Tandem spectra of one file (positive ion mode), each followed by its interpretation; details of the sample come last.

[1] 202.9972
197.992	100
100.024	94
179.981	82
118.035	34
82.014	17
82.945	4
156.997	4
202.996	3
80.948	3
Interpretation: Likely magnesium adduct ion: MgC4H7N2O4S+. Elutes at 43 s.

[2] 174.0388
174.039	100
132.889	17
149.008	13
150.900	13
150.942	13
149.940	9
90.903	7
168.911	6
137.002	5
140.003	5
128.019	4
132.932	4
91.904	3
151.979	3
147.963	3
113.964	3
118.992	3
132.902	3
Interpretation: Ion formula C5H5N5NaO+; adduct and structure open. This ion alone may not settle the call. Elutes at 44 s.

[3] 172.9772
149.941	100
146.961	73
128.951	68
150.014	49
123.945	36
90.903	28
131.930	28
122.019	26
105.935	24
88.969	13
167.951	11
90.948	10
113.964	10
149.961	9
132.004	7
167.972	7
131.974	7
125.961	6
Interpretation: Likely inorganic or metal-containing ion. Elutes at 48 s.

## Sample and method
Species named by the depositors: Coral
MS platform: Q Exactive
Study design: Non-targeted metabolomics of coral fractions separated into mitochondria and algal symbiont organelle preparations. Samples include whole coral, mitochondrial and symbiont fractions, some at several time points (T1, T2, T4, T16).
Dataset: Coral Organelles
Tags: Coral, non-targted metabolomics
